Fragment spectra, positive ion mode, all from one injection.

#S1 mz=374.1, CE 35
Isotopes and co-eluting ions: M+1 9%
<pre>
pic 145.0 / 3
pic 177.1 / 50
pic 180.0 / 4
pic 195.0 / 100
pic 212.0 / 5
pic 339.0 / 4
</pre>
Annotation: Ion formula probably C16H24NO9+. This spectrum alone may not be enough to confirm it. Eluted at 24.8 min.
Possible structures for C16H20O9 [M+NH4]+ (probability): 26% O=C(O)CC(=O)OCC1OC(OCc2ccccc2)C(O)C(O)C1O; 74% other

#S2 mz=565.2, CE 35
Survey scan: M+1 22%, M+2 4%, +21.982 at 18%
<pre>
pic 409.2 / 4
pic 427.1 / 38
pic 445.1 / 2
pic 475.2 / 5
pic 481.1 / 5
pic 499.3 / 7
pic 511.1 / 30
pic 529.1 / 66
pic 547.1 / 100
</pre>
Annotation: Ion formula probably C26H29O14+. This spectrum alone may not be enough to confirm it. Eluted at 26.6 min.

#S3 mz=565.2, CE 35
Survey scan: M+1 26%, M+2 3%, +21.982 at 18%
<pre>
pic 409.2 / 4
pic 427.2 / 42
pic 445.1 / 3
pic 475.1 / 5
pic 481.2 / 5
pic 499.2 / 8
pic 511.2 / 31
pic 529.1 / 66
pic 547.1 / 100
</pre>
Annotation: Ion formula probably C26H29O14+. This spectrum alone may not be enough to confirm it. Eluted at 26.6 min.

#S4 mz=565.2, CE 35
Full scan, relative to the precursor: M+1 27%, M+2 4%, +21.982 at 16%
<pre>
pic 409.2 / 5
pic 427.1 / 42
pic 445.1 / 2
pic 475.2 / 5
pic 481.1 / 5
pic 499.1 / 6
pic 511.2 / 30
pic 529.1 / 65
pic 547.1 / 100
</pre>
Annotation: Ion formula probably C26H29O14+. This spectrum alone may not be enough to confirm it. Eluted at 26.7 min.

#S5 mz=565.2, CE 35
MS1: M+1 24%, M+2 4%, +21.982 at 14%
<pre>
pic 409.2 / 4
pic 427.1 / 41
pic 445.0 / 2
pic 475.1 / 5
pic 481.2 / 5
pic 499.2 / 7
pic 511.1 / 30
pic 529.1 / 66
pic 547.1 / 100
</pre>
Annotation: Ion formula probably C26H29O14+. This spectrum alone may not be enough to confirm it. Eluted at 26.7 min.

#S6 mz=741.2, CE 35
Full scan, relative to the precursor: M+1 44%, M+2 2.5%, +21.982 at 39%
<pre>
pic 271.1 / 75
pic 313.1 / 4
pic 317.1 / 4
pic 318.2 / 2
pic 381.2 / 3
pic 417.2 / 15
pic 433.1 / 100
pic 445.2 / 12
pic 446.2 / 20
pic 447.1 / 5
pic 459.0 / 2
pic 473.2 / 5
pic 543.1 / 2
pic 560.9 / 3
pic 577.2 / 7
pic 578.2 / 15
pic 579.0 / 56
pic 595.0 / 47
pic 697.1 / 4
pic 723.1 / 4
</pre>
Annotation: Ion formula probably C33H41O19+. This spectrum alone may not be enough to confirm it. Eluted at 26.7 min.

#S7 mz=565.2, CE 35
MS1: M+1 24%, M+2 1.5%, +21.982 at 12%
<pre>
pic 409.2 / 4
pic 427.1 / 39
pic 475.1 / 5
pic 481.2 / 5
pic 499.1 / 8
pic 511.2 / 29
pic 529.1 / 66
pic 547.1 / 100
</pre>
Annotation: Ion formula probably C26H29O14+. This spectrum alone may not be enough to confirm it. Eluted at 26.8 min.

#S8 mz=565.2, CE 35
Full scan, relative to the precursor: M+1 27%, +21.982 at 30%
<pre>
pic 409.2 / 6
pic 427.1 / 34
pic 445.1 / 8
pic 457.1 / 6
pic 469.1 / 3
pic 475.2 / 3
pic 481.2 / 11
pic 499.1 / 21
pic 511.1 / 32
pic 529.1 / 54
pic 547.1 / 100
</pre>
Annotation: Ion formula probably C26H29O14+. This spectrum alone may not be enough to confirm it. Eluted at 27.1 min.

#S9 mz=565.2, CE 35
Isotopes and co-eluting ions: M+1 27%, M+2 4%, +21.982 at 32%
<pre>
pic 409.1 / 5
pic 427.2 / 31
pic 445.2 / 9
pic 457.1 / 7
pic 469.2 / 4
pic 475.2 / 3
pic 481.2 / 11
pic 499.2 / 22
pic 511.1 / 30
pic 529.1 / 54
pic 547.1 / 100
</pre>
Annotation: Ion formula probably C26H29O14+. This spectrum alone may not be enough to confirm it. Eluted at 27.1 min.

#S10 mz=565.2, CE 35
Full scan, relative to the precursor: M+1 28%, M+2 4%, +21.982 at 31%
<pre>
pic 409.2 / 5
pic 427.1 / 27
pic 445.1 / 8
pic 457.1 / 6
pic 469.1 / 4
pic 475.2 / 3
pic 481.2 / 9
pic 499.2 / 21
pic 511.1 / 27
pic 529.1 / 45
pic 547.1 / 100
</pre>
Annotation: Ion formula probably C26H29O14+. This spectrum alone may not be enough to confirm it. Eluted at 27.2 min.

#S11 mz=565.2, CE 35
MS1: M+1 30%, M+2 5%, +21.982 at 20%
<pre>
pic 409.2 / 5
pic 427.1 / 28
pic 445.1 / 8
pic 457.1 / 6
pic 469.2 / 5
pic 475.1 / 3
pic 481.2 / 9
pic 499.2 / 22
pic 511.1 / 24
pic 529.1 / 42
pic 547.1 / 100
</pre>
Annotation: Ion formula probably C26H29O14+. This spectrum alone may not be enough to confirm it. Eluted at 27.2 min.

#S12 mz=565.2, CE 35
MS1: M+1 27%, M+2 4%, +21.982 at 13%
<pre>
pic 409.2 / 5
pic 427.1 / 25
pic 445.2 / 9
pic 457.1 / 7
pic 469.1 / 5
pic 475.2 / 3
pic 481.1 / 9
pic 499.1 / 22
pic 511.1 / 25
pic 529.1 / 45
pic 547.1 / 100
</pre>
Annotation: [M+H]+ of C26H28O14; a weak lead is Schaftoside, O=c1cc(-c2ccc(O)cc2)oc2c(C3OCC(O)C(O)C3O)c(O)c(C3OC(CO)C(O)C(O)C3O)c(O)c12 or something close to it. This spectrum alone may not be enough to confirm it. Eluted at 27.2 min.
Possible structures for C26H28O14 [M+H]+ (probability): 20% Schaftoside, O=c1cc(-c2ccc(O)cc2)oc2c(C3OCC(O)C(O)C3O)c(O)c(C3OC(CO)C(O)C(O)C3O)c(O)c12; 12% Isoschaftoside, O=c1cc(-c2ccc(O)cc2)oc2c(C3OC(CO)C(O)C(O)C3O)c(O)c(C3OCC(O)C(O)C3O)c(O)c12; 8% O=c1c(C2OCC(O)C(O)C2O)c(-c2ccc(O)cc2)oc2cc(O)c(C3OC(CO)C(O)C(O)C3O)c(O)c12; 5% O=c1c(C2OCC(O)C(O)C2O)c(-c2ccc(O)cc2)oc2c(C3OC(CO)C(O)C(O)C3O)c(O)cc(O)c12; 4% O=c1c(C2OC(CO)C(O)C2O)c(-c2ccc(O)cc2)oc2c(C3OC(CO)C(O)C(O)C3O)c(O)cc(O)c12; 51% other

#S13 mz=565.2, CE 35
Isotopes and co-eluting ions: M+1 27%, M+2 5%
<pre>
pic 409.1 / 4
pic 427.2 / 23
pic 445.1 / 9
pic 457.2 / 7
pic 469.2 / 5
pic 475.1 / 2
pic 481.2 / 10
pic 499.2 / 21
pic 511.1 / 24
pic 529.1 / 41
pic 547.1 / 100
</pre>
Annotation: Ion formula probably C26H29O14+. This spectrum alone may not be enough to confirm it. Eluted at 27.2 min.

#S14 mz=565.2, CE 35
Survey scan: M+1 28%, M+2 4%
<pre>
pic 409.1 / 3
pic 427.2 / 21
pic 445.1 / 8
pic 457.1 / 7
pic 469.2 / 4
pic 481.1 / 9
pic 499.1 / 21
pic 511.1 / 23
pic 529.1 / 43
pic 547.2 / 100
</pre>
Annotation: Ion formula probably C26H29O14+. This spectrum alone may not be enough to confirm it. Eluted at 27.3 min.

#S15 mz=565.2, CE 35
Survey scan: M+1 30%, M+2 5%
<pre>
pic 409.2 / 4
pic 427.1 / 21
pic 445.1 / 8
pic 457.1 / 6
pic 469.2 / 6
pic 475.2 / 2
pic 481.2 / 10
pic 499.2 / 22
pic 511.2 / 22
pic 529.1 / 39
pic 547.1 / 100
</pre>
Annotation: Ion formula probably C26H29O14+. This spectrum alone may not be enough to confirm it. Eluted at 27.3 min.

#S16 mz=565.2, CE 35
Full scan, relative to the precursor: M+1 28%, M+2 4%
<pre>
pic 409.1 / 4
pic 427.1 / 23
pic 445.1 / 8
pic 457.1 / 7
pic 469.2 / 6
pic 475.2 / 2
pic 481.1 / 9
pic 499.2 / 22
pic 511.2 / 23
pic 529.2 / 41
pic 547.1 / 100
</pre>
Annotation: Ion formula probably C26H29O14+. This spectrum alone may not be enough to confirm it. Eluted at 27.3 min.

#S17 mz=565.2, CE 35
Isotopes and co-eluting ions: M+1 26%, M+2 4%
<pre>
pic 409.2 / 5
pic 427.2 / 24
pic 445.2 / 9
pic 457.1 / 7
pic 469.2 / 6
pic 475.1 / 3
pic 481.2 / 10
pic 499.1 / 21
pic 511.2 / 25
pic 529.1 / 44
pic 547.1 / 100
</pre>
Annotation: Ion formula probably C26H29O14+. This spectrum alone may not be enough to confirm it. Eluted at 27.3 min.

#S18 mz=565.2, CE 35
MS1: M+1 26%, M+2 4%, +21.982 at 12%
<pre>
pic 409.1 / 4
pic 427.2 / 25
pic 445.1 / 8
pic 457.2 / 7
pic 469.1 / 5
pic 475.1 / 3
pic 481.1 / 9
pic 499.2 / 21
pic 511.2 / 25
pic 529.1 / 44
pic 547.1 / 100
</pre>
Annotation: Ion formula probably C26H29O14+. This spectrum alone may not be enough to confirm it. Eluted at 27.4 min.

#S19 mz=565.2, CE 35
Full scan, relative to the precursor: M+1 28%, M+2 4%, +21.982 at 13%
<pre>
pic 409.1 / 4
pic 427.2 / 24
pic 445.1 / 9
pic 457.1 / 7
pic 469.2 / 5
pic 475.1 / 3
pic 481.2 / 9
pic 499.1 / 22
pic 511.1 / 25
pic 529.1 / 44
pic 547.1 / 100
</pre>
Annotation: Ion formula probably C26H29O14+. This spectrum alone may not be enough to confirm it. Eluted at 27.4 min.

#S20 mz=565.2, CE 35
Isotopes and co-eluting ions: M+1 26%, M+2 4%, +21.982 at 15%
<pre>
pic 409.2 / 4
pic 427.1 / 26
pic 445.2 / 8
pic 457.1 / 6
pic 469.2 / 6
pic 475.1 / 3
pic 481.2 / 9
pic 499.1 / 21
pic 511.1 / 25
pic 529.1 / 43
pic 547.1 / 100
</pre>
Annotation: Ion formula probably C26H29O14+. This spectrum alone may not be enough to confirm it. Eluted at 27.4 min.

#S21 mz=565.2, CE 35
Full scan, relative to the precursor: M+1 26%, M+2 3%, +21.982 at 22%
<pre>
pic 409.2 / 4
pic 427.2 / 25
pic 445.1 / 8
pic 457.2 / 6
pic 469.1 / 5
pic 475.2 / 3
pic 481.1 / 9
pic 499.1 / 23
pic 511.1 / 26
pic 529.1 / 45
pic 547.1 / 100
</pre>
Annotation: Ion formula probably C26H29O14+. This spectrum alone may not be enough to confirm it. Eluted at 27.4 min.

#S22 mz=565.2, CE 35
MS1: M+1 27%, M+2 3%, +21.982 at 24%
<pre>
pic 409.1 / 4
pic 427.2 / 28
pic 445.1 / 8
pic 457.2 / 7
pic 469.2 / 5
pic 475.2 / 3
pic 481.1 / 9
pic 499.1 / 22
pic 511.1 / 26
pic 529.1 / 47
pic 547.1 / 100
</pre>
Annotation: Ion formula probably C26H29O14+. This spectrum alone may not be enough to confirm it. Eluted at 27.5 min.

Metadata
Listed for the study as a whole: Glycyrrhiza glabra, Glycyrrhiza pallidiflora, Glycyrrhiza uralensis
Acquired on: LTQ-FT (Thermo Fisher Scientific)
Run details: isolate: KDRI2022_SE34_GG0001; tissue: leaf; organism: Glycyrrhiza glabra
Data set: Comparison of leaf metabolits among Glycyrrhiza species
Accession: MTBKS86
